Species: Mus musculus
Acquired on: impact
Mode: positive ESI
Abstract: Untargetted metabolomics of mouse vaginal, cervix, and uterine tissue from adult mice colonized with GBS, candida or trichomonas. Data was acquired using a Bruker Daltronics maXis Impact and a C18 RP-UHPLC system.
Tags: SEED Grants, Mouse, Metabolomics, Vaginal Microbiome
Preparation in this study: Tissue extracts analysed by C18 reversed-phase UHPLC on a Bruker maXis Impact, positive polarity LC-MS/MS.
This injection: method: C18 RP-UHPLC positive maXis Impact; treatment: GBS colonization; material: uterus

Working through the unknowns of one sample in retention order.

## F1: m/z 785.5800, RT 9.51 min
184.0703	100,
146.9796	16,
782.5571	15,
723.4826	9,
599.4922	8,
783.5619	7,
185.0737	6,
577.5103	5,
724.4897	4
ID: Ion formula probably C43H82N2O8P+. This ion alone may not settle the call.

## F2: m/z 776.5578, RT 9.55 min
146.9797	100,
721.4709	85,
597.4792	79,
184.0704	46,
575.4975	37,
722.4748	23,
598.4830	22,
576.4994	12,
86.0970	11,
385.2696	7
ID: Assigned ions: 385.2696 C18H42O6P+, 86.0970 C5H12N+. Ion formula probably C45H79NO7P+.

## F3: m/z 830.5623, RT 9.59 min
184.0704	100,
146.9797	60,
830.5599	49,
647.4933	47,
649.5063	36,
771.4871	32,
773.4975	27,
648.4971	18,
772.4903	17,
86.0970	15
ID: Mass differences fit C3H9N to 771.4871. Ion formula probably C46H82NNaO8P+. Class: Glycerophospholipids. A better scan would help confirm this.

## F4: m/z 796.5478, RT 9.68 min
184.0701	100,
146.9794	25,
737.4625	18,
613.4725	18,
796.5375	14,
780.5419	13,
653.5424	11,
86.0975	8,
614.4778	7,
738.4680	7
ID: Ion formula probably C42H80NNaO9P+.

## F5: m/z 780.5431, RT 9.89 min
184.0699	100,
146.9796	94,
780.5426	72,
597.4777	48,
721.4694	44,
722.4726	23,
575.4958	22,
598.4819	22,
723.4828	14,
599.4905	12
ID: Mass differences fit C3H9N to 721.4694. Formula: undetermined. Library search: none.

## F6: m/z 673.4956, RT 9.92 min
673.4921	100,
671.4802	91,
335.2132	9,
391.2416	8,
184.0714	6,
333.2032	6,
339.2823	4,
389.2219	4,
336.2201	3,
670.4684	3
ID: Ranked ion formulas (unconfirmed): C41H70O5P+ (86% of fragment height). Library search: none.

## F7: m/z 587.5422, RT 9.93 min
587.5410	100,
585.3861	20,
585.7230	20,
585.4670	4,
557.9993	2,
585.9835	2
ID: Likely inorganic or metal-containing ion. A better scan would help confirm this.

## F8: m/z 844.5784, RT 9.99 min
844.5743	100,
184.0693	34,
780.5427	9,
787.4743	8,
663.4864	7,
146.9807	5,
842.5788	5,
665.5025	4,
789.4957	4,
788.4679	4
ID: Ion formula probably C47H84NNaO8P+. A better scan would help confirm this.

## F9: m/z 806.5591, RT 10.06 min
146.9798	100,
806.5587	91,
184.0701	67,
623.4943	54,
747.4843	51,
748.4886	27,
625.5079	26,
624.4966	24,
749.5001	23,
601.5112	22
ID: Mass differences fit C3H9N to 747.4843. Formula: undetermined. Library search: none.

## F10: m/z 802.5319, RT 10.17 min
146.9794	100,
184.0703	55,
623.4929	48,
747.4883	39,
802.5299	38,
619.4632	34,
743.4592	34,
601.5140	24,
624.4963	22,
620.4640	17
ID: Mass differences fit C3H9N to 743.4592. Formula: undetermined. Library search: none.

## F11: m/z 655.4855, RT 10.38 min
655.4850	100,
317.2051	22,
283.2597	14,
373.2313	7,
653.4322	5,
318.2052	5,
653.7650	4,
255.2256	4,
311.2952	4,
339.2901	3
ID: Ion formula probably C39H68NaO6+. A better scan would help confirm this.

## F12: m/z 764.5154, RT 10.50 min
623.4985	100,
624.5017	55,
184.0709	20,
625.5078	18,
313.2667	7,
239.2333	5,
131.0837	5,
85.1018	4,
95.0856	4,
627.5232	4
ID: Mass differences fit C2H8NO4P to 623.4985. Composition C43H75NO8P+; not identified further. A better scan would help confirm this.

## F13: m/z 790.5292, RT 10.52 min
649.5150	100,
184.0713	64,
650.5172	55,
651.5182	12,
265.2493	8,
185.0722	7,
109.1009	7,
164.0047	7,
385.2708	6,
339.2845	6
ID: By mass alone: 109.1009 C8H13+. Formula: undetermined. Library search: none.

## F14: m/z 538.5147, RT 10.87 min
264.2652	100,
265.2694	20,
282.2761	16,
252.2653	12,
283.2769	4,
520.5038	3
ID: Ion formula probably C34H68NO3+. A better scan would help confirm this. Much of the strong signal is not assigned to this ion.

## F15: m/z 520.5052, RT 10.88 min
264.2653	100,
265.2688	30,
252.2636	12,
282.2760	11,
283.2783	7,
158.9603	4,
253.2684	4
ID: Ion formula probably C34H66NO2+. This ion alone may not settle the call. Much of the strong signal is not assigned to this ion.

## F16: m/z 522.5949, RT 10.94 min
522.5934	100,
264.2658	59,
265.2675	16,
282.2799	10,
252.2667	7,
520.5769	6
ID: Composition C36H76N+; not identified further. A better scan would help confirm this.

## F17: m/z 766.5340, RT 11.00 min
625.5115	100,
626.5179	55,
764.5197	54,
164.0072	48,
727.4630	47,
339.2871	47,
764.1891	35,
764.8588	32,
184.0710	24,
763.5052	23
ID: Mass differences fit C2H8NO4P to 625.5115. Ion formula probably C43H77NO8P+.

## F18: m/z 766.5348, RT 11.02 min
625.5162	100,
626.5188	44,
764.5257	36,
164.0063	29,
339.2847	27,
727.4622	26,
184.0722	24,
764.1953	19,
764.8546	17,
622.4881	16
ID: Mass differences fit C2H8NO4P to 625.5162. Composition C43H77NO8P+; not identified further.

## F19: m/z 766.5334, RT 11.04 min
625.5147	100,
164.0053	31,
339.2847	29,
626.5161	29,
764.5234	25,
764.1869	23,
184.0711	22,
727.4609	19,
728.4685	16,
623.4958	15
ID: Mass differences fit C2H8NO4P to 625.5147. Ion formula probably C43H77NO8P+.

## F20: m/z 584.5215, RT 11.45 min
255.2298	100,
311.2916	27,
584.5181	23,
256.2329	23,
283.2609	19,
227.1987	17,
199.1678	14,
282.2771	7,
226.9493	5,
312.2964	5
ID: Ranked ion formulas (unconfirmed): C35H70NO5+ (52% of fragment height). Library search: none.

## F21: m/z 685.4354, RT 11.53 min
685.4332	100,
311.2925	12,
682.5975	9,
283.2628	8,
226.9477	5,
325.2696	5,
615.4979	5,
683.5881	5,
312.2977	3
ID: Ion formula probably C42H63NaO4P+. This ion alone may not settle the call.

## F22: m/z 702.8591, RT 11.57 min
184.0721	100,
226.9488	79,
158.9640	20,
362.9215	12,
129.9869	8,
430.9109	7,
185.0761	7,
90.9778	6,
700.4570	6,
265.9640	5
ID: Likely salt cluster ion: C7H14O21P2Na9+. A better scan would help confirm this.

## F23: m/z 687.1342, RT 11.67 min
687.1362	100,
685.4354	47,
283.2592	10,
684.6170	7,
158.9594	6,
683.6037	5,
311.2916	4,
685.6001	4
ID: Likely inorganic or metal-containing ion. A better scan would help confirm this.

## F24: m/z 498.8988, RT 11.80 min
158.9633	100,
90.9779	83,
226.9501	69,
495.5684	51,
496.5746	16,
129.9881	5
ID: Likely salt cluster ion: C7H3O10F6Na6+.

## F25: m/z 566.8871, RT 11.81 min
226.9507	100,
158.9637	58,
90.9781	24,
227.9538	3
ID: Likely inorganic or metal-containing ion.

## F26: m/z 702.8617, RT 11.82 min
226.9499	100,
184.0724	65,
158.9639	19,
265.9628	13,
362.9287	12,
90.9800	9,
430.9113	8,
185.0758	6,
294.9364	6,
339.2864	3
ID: Likely salt cluster ion: C7H14O21P2Na9+. A better scan would help confirm this.

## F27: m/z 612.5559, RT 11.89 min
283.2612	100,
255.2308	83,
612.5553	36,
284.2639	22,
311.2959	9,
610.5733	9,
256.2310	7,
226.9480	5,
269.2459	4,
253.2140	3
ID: Ranked ion formulas (unconfirmed): C37H74NO5+ (66% of fragment height). If C37H74NO5+: main product ions: 311.2959 C20H39O2+, 283.2612 C18H35O2+, 255.2308 C16H31O2+. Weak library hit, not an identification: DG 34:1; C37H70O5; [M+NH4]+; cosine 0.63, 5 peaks.

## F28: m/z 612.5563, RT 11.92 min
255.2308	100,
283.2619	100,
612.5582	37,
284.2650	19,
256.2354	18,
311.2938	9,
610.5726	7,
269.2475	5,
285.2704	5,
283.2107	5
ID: Ranked ion formulas (unconfirmed): C37H74NO5+ (57% of fragment height). If C37H74NO5+: main product ions: 311.2938 C20H39O2+, 283.2619 C18H35O2+, 269.2475 C17H33O2+, 255.2308 C16H31O2+. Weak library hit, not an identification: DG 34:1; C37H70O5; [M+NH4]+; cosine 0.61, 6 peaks.

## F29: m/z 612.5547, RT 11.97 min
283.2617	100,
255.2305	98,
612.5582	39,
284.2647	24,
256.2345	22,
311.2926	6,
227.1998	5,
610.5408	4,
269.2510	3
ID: Ranked ion formulas (unconfirmed): C37H74NO5+ (66% of fragment height). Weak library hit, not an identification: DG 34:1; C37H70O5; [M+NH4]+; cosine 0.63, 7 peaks.

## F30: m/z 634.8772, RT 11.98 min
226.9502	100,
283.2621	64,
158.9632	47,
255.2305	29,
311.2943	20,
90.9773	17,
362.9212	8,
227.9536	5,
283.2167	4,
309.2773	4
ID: Likely inorganic or metal-containing ion.

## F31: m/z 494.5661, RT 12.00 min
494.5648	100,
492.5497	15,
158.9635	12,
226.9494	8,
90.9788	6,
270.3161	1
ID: Ion formula probably C34H72N+.

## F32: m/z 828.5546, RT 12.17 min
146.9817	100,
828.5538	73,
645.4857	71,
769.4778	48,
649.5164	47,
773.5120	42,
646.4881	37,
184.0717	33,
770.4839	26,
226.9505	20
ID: Mass differences fit C3H9N to 769.4778. Main product ions: 769.4778 C43H71NaO8P+, 146.9817 C2H5NaO4P+. Ion formula probably C46H80NNaO8P+.

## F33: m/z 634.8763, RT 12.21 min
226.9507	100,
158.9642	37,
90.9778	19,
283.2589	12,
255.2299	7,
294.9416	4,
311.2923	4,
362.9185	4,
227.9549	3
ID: Likely inorganic or metal-containing ion.

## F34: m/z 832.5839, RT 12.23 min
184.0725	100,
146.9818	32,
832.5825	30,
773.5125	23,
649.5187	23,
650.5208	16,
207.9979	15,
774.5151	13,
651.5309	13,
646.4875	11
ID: Mass differences fit C3H9N to 773.5125. Assigned ions: 773.5125 C43H75NaO8P+, 650.5208 C37H74NNaO4P+, 207.9979 C3H8NNaO6P+, 146.9818 C2H5NaO4P+. Ion formula probably C46H84NNaO8P+. Class: Glycerophospholipids.

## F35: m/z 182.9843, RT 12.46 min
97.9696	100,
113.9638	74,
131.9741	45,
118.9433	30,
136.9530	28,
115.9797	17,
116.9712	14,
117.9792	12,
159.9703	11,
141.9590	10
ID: Likely inorganic or metal-containing ion.
